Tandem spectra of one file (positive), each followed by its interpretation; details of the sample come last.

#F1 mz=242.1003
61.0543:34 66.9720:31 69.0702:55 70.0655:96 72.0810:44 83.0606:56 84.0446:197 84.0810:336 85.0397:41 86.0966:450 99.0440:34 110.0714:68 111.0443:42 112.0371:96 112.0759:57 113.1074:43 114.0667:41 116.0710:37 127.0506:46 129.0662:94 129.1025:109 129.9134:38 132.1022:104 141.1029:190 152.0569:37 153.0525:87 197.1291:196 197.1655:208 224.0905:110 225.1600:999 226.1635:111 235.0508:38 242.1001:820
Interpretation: The ion is C9H17NNaO5+. Eluted at 0.6 min.

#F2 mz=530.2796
57.0227:54 70.0655:159[C4H8N+] 84.0810:71[C5H10N+] 86.0966:354[C5H12N+] 126.0223:999[C2H8NO3S+] 145.1019:80[C11H13+] 281.9054:69 311.1874:74 351.2326:95[C24H31O2+] 369.2422:76[C24H33O3+] 463.9602:74 481.2274:82[C25H37O7S+ (loss of CH7NO)] 495.4027:74
Interpretation: Tentative composition C26H44NO8S+. Estimated probability 0.76. Eluted at 2.8 min.

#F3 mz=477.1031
70.0654:36 86.0965:82 109.1391:36 116.0709:69 120.0811:89 126.0222:125 147.0438:37 149.1331:40 156.9712:36 159.1167:52[C12H15+] 187.1446:92 208.0645:44 215.1386:60 263.1405:65 286.0476:45 298.8271:41 301.0708:999[C16H13O6+] 302.0740:154 305.7344:39 335.2365:121
Interpretation: Ion C22H21O12+, likely [M+H]+ of C22H20O12; structure open. Likely class: Flavonoids. Estimated probability 0.77. Eluted at 3.1 min.

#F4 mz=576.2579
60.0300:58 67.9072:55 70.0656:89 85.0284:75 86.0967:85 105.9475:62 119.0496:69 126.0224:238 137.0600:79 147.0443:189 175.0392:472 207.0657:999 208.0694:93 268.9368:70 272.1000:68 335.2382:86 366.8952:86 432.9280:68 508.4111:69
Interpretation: Fragments with one fitting formula: 86.0967 C5H12N+, 85.0284 C4H5O2+, 70.0656 C4H8N+. No formula scored well. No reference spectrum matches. Eluted at 3.2 min.

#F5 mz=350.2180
67.0546:243[C5H7+] 69.0704:113[C5H9+] 71.0496:47[C4H7O+] 77.0582:50 79.0546:70[C6H7+] 81.0701:430[C6H9+] 83.0858:73[C6H11+] 85.0651:52[C5H9O+] 93.0701:100[C7H9+] 95.0856:457[C7H11+] 97.0649:66[C6H9O+] 97.1014:104[C7H13+] 105.0696:53[C8H9+] 107.0856:89[C8H11+] 109.1015:379[C8H13+] 111.0807:55[C7H11O+] 119.0859:58[C9H11+] 121.1016:175[C9H13+] 123.1174:137[C9H15+] 125.0967:48[C8H13O+] 131.0862:50[C10H11+] 133.1019:56[C10H13+] 135.1175:158[C10H15+] 137.1329:59[C10H17+] 147.1173:119[C11H15+] 161.1328:100[C12H17+] 173.1339:60 218.8557:48 243.2112:133 261.2212:295 262.2254:70 271.0591:52 279.2321:999 280.2355:316 297.2425:261 298.2467:65
Interpretation: The ion is C16H32NO7+. Another ion of the same compound would help confirm this. Estimated probability 0.90. Eluted at 3.8 min.

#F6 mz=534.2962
55.0172:31 83.0857:44[C6H11+] 86.0966:175[C5H12N+] 91.8883:69 91.8908:49 95.9735:42 104.1071:999[C5H14NO+] 105.0700:36 105.1106:58 110.8840:46 126.0224:130 232.9730:43 292.3058:45 319.2410:52 337.2520:58
Interpretation: Probably LPC 16:0, C24H50NO7P, as [M+K]+. Estimated probability 0.71. Eluted at 5.3 min.

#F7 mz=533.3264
91.8894:124 93.0434:66 104.1072:999[C5H14NO+] 126.0224:446[C2H8NO3S+] 140.1092:81 199.1495:81[C15H19+] 208.0648:76[C7H14NO4S+] 262.9236:93 348.9582:82 357.2945:78[C20H41N2OS+] 462.2672:117[C26H40NO4S+ (loss of H9NO3)] 480.2777:124[C26H42NO5S+ (loss of 2 H2O + NH3)] 516.0536:111
Interpretation: Tentatively Taurocholic acid, CC(CCC(=O)NCCS(=O)(=O)O)C1CCC2C3C(O)CC4CC(O)CCC4(C)C3CC(O)C12C or a related isomer (C26H45NO7S, [M+NH4]+). Estimated probability 0.67. Eluted at 5.3 min.
Candidates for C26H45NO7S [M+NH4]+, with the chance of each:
  CC(CCC(=O)NCCS(=O)(=O)O)C1CCC2C3(O)CCC4CC(O)CCC4(C)C3CC(O)C12C (6%)
  CC(CCC(=O)NCCS(=O)(=O)O)C1CCC2(O)C3C(O)CC4CC(O)CCC4(C)C3CCC12C (4%)
  Taurocholic acid, CC(CCC(=O)NCCS(=O)(=O)O)C1CCC2C3C(O)CC4CC(O)CCC4(C)C3CC(O)C12C (3%)
  not listed (87%)

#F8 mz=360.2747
58.0658:53 67.0547:78[C5H7+] 71.0860:74[C5H11+] 79.0546:56[C6H7+] 81.0702:77[C6H9+] 83.0859:36 90.9771:41 91.0545:54[C7H7+] 93.0702:60[C7H9+] 95.0857:53[C7H11+] 97.0651:40[C6H9O+] 97.1013:80[C7H13+] 99.0808:73[C6H11O+] 105.0339:68[C7H5O+] 107.0859:101[C8H11+] 109.1016:56[C8H13+] 119.0858:999[C9H11+] 120.0893:57 122.1196:43 125.0604:46[C7H9O2+] 125.0965:91[C8H13O+] 129.0184:195[C5H5O4+] 135.1174:59[C10H15+] 139.1122:45[C9H15O+] 153.0554:109[C8H9O3+] 163.0757:174[C10H11O2+] 171.0654:78[C8H11O4+] 183.1048:41 183.1301:51 185.0816:80[C9H13O4+] 188.9950:40 240.2689:126[C16H34N+] 240.7702:38 254.9229:42 290.1628:53 353.8158:46
Interpretation: Tentative composition C19H38NO5+. Estimated probability 0.53. Eluted at 5.8 min.

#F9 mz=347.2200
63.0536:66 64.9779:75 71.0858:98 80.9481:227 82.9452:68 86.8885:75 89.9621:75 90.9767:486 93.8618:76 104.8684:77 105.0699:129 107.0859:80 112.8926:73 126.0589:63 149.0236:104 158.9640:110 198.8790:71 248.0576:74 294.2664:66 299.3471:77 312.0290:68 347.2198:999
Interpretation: Tentative composition C19H32NaO4+. Another ion of the same compound would help confirm this. Eluted at 6.0 min.

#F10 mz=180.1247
56.0500:53[C3H6N+] 58.0656:42[C3H8N+] 59.0608:42[C2H7N2+] 68.0498:67[C4H6N+] 70.0655:67[C4H8N+] 81.0450:50[C4H5N2+ (loss of C4H9N3)] 83.0606:57[C4H7N2+ (loss of C4H7N3)] 95.0605:294[C5H7N2+ (loss of C3H7N3)] 96.0557:57[C4H6N3+ (loss of C4H8N2)] 96.0639:44 97.0761:195[C5H9N2+ (loss of C3H5N3)] 98.0712:49[C4H8N3+ (loss of C4H6N2)] 99.0554:107 109.0762:58[C6H9N2+ (loss of C2H5N3)] 110.0714:133[C5H8N3+ (loss of C3H6N2)] 111.0919:48[C6H11N2+ (loss of C2H3N3)] 112.0872:84[C5H10N3+ (loss of C3H4N2)] 116.9721:95 121.0762:45[C7H9N2+ (loss of CH5N3)] 121.1015:45 122.0716:132[C6H8N3+ (loss of C2H6N2)] 123.0806:178 123.0921:89[C7H11N2+ (loss of CH3N3)] 124.0875:44[C6H10N3+ (loss of C2H4N2)] 135.1172:122 136.0874:110[C7H10N3+ (loss of CH4N2)] 137.0826:999[C6H9N4+ (loss of C2H5N)] 137.1078:47 138.0666:70 138.0859:204 138.1029:229[C7H12N3+ (loss of CH2N2)] 139.0746:43 139.0983:264[C6H11N4+ (loss of C2H3N)] 139.9882:80 164.1185:78 180.1248:216[C8H14N5+ precursor]
Interpretation: Tentative composition C8H14N5+. Estimated probability 0.58. Eluted at 7.3 min.

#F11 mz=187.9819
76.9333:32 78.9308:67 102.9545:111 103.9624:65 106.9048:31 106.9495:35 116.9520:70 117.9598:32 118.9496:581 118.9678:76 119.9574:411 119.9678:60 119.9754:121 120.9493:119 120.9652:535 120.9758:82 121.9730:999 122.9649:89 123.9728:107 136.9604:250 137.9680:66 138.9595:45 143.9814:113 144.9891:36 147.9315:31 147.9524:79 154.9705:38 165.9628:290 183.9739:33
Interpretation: Reads as inorganic or metal-containing ion. Estimated probability 0.80. Eluted at 8.3 min.

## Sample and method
Source: Mus musculus
Instrument: Q Exactive
Treatment: mono-colonized with Clostridium perfringes
Material: feces
Title: Mono-Colonized GF Reporter Mice
Keywords: Germ-free, Mouse
